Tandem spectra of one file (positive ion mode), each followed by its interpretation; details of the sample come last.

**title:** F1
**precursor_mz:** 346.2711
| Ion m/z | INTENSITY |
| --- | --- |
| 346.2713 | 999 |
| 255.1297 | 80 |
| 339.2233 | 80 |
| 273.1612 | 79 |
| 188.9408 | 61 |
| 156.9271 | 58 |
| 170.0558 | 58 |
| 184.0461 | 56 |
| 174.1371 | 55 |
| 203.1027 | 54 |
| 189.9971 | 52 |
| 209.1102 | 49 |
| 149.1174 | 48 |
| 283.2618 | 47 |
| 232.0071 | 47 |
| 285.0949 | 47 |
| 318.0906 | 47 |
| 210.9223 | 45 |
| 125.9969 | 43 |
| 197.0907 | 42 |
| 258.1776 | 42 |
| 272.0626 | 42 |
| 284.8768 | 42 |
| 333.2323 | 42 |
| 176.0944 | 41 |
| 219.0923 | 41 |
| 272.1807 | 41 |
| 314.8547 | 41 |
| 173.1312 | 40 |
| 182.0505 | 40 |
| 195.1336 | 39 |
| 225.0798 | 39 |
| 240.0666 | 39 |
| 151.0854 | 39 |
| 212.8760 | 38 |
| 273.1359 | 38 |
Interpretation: Tentative composition C20H37NNaO2+. A better scan would help confirm this. Eluted at 7.2 min.

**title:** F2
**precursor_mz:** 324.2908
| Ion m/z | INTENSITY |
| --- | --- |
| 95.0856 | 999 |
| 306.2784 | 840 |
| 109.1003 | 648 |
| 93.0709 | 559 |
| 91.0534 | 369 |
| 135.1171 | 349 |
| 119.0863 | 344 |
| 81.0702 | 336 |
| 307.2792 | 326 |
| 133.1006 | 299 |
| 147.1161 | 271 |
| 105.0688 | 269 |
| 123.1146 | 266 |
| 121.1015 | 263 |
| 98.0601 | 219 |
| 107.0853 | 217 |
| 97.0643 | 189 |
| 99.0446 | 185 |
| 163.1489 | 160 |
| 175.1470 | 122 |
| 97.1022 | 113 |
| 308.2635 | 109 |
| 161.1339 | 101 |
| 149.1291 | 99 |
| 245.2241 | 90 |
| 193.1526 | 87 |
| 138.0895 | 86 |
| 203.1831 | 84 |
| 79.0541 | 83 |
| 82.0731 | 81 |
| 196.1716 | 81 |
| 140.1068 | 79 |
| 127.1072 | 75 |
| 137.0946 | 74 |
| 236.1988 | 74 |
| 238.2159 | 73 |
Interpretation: Fragments: 306.2784 C20H36NO+, 135.1171 C10H15+, 119.0863 C9H11+, 109.1003 C8H13+, 95.0856 C7H11+, 91.0534 C7H7+. Ion C20H38NO2+, likely [M+H]+ of C20H37NO2; structure open. Confidence 0.94. Eluted at 7.2 min.

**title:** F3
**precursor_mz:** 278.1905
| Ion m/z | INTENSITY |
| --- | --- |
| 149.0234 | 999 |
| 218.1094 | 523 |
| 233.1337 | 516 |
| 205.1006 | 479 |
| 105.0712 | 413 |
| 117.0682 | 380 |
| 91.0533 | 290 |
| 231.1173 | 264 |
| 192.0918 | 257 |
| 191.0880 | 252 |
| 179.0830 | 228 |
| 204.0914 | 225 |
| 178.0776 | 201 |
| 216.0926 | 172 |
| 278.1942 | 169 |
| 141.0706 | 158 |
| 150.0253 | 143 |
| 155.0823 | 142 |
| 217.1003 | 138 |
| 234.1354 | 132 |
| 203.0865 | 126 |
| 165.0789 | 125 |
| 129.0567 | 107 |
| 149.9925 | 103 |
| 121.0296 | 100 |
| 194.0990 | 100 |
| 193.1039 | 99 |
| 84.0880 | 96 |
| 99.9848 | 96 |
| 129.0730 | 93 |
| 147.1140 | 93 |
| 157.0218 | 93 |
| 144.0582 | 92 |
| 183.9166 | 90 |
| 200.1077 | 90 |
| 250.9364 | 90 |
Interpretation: Neutral losses: C2H7N to 233.1337. Composition C20H24N+; not identified further. A better scan would help confirm this. Some main peaks are unassigned, so the spectrum may be mixed. Eluted at 7.9 min.

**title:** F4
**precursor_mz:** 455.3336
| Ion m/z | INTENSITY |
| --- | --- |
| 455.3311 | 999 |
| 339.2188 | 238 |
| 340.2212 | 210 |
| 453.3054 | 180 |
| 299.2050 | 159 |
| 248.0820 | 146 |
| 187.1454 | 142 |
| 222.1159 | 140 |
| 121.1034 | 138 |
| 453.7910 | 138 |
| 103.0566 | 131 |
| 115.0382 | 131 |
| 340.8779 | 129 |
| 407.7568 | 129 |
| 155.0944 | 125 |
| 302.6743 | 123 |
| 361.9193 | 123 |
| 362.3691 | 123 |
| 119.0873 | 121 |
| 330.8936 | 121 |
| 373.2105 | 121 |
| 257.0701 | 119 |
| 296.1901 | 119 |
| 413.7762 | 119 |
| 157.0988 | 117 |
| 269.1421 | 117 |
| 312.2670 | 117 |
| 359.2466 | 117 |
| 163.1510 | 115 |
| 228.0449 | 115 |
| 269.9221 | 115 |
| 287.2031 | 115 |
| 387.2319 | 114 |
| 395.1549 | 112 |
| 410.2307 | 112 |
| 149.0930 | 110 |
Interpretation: Tentative composition C24H48NaO6+. A better scan would help confirm this. Some main peaks are unassigned, so the spectrum may be mixed. Eluted at 7.3 min.

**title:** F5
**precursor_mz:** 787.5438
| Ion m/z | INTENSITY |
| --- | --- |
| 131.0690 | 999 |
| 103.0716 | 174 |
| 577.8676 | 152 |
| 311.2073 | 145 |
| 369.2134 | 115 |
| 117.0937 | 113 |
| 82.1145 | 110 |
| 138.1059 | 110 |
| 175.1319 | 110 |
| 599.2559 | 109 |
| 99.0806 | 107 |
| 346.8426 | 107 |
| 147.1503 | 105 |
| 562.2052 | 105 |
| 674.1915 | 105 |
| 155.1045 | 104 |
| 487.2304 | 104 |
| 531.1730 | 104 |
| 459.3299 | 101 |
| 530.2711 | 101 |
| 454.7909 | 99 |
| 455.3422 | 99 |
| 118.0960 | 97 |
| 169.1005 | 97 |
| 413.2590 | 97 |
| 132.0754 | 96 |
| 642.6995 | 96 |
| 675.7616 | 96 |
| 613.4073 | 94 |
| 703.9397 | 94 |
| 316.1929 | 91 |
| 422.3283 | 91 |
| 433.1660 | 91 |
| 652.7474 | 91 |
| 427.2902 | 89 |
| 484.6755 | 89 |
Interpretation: Fragments with one fitting formula: 169.1005 C13H13+, 99.0806 C6H11O+. Eluted at 6.6 min.

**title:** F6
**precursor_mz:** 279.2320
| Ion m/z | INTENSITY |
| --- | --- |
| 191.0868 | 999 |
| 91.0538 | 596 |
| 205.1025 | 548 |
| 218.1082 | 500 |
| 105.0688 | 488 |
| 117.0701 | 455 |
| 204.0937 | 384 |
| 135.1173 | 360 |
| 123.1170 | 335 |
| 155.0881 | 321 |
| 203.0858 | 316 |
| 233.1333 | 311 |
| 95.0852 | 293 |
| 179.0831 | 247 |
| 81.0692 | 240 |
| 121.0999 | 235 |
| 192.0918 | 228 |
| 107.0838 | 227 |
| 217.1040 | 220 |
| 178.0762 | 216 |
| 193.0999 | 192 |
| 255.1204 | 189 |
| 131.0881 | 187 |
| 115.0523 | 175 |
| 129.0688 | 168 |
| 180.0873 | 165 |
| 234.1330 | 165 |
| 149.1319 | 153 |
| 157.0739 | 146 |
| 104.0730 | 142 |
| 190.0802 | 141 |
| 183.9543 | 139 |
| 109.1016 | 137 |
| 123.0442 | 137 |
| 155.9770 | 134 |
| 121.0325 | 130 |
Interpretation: Composition C18H31O2+; not identified further. A better scan would help confirm this. Some main peaks are unassigned, so the spectrum may be mixed. Eluted at 6.6 min.

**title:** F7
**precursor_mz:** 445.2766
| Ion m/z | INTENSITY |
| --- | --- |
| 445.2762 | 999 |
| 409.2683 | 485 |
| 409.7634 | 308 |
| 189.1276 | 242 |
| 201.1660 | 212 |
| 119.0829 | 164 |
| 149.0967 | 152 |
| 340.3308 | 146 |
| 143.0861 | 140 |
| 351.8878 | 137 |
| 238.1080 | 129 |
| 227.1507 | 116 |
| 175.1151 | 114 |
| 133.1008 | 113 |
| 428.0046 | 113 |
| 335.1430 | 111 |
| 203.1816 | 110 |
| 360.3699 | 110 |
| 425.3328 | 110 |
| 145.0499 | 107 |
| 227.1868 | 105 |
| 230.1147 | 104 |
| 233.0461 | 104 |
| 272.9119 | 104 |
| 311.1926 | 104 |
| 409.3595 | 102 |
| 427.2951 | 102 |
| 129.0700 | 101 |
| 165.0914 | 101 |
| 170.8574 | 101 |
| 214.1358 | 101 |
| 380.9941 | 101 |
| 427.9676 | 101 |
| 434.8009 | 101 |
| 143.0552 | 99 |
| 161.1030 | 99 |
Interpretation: Fragments with one fitting formula: 149.0967 C10H13O+, 143.0861 C11H11+, 133.1008 C10H13+, 129.0700 C10H9+. Eluted at 6.8 min.

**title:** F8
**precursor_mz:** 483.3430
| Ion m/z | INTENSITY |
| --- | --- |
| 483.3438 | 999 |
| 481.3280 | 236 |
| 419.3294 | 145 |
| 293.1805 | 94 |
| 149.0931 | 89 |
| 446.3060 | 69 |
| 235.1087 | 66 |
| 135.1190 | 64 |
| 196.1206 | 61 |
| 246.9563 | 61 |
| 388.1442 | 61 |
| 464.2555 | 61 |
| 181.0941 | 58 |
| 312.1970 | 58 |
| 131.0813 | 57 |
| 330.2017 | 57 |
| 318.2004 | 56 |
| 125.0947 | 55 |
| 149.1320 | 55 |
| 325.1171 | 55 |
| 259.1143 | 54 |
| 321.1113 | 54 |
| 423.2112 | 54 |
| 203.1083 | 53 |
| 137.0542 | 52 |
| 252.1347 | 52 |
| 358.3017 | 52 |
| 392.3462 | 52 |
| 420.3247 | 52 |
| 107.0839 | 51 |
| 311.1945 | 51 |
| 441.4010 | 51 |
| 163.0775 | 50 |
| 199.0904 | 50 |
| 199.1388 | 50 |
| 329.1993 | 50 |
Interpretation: Neutral losses: CH2O2 + H2O to 419.3294. Tentative composition C29H48NaO4+. A better scan would help confirm this. Eluted at 6.6 min.

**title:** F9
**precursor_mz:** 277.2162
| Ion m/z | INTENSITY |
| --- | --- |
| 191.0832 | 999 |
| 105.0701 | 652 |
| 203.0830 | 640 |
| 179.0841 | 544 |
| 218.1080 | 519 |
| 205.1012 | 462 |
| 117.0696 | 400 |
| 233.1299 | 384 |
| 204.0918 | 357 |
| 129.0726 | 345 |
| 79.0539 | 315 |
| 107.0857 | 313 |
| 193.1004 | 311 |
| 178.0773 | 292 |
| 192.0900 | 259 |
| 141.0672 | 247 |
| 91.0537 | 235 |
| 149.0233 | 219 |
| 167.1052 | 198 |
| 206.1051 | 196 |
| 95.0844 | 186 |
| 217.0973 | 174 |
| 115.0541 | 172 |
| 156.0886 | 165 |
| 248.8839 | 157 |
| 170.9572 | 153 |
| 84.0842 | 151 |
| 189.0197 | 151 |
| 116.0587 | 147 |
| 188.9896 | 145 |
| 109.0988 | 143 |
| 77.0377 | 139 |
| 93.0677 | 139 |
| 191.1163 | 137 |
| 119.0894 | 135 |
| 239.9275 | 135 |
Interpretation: Assigned ions: 117.0696 C9H9+, 107.0857 C8H11+, 105.0701 C8H9+, 79.0539 C6H7+. Tentative composition C18H29O2+. Some main peaks are unassigned, so the spectrum may be mixed. Eluted at 6.8 min.

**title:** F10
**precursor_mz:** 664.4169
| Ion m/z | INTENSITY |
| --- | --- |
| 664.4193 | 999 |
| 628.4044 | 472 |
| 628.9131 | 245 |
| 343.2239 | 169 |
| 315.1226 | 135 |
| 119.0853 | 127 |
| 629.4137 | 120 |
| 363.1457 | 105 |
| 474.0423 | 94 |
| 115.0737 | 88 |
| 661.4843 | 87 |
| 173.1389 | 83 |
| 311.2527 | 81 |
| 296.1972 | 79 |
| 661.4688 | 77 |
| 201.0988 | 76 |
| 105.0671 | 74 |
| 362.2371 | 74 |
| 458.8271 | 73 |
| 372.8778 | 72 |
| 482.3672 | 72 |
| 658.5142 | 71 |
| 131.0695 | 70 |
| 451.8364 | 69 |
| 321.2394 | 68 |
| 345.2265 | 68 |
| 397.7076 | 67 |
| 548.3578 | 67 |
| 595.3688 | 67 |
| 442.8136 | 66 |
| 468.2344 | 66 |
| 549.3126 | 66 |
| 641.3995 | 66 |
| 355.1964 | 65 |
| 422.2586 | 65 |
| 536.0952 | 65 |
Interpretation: Fragments with one fitting formula: 173.1389 C7H17N4O+, 119.0853 C9H11+. Eluted at 7.4 min.

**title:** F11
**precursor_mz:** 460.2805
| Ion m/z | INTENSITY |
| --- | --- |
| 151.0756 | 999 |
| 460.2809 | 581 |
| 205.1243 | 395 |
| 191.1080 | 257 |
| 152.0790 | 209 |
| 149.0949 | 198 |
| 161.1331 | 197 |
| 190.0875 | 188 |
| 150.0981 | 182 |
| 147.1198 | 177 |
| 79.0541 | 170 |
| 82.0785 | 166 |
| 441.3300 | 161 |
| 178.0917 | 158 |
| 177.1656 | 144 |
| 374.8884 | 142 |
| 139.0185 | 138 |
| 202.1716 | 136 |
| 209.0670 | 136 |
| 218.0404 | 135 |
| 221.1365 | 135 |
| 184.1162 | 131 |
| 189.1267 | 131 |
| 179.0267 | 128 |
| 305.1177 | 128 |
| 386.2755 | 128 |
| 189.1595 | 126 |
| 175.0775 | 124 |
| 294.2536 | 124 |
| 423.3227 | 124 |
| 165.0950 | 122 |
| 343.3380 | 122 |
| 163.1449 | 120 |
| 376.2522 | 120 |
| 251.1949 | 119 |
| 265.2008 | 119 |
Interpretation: Peaks explained: 294.2536 C17H32N3O+, 189.1595 C9H21N2O2+, 189.1267 C13H17O+, 161.1331 C12H17+, 151.0756 C9H11O2+, 79.0541 C6H7+. Tentative composition C25H38N3O5+. Eluted at 6.6 min.

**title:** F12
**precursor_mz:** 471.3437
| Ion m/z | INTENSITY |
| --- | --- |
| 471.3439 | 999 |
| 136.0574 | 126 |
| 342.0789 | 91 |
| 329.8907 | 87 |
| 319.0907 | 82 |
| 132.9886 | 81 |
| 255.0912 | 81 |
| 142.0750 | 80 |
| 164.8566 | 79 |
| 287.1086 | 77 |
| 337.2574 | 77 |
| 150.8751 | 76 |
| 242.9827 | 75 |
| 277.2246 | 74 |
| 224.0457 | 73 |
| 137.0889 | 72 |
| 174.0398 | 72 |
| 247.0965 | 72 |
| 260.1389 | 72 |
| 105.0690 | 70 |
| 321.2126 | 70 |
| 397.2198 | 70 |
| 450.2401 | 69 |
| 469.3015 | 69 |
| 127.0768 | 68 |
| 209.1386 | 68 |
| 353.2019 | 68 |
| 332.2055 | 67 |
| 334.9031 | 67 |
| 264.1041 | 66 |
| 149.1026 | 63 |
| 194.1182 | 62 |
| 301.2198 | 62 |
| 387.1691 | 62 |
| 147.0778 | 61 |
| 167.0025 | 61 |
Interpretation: Tentative composition C30H47O4+. A better scan would help confirm this. Eluted at 7.8 min.

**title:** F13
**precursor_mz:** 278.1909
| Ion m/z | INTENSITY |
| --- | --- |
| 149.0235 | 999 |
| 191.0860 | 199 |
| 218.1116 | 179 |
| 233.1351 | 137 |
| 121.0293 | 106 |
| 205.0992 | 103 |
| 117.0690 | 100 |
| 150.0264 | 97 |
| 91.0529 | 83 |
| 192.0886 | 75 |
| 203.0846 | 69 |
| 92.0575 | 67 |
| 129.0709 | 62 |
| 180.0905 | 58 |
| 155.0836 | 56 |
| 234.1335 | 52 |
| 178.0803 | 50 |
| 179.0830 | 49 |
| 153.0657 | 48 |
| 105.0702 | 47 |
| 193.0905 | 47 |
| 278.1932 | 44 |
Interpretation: Composition C20H24N+; not identified further. A better scan would help confirm this. Some main peaks are unassigned, so the spectrum may be mixed. Eluted at 7.1 min.

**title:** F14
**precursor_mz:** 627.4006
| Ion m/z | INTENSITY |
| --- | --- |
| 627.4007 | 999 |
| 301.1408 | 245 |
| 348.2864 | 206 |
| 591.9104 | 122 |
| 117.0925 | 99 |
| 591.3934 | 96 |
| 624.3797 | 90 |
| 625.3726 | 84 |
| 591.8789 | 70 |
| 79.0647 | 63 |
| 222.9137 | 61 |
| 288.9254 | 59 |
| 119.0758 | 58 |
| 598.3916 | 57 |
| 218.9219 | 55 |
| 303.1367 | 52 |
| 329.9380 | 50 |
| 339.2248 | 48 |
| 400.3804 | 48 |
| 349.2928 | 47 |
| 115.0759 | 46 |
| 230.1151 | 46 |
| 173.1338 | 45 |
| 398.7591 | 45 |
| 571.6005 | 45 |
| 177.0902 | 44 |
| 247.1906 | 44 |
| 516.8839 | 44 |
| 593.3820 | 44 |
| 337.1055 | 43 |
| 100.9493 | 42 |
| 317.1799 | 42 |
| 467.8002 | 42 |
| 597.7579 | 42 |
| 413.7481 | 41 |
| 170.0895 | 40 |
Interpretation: Fragments with one fitting formula: 115.0759 C6H11O2+. Eluted at 7.6 min.

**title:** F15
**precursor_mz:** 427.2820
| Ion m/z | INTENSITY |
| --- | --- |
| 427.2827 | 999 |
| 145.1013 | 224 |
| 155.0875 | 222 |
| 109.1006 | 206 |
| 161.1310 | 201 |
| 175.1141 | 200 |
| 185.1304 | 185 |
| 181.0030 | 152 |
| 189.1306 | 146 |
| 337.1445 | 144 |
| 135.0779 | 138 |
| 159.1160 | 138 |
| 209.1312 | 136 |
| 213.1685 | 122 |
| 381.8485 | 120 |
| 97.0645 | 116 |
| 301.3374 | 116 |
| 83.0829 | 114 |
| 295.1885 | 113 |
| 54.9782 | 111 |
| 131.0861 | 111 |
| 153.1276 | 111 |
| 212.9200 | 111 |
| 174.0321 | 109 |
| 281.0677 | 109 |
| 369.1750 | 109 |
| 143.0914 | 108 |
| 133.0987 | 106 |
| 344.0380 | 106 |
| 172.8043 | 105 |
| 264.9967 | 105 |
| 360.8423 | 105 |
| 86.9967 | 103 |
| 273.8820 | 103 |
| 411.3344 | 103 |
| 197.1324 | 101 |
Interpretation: Composition C25H40NaO4+; not identified further. This ion alone may not settle the call. Eluted at 6.5 min.

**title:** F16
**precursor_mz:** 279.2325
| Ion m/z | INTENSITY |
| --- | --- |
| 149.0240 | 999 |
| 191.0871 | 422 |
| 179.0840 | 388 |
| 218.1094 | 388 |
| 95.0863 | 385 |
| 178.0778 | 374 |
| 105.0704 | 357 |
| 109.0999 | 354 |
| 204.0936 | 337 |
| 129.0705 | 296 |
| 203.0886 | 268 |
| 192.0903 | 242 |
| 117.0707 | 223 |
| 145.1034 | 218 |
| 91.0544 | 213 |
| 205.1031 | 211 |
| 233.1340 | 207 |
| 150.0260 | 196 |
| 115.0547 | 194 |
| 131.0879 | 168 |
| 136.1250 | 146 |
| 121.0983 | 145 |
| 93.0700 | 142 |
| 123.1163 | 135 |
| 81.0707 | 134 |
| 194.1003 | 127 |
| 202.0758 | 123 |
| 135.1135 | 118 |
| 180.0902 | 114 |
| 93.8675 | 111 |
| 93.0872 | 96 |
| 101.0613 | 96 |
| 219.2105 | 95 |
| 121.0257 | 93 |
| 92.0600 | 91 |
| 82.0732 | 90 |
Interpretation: Composition C18H31O2+; not identified further. A better scan would help confirm this. Some main peaks are unassigned, so the spectrum may be mixed. Eluted at 7.7 min.

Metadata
Source: Mus musculus
Instrument: maXis
Material: feces
Treatment stage: Post-treatment
Time: day after treatment: d17
Treatment: drinking water only (control)
Method: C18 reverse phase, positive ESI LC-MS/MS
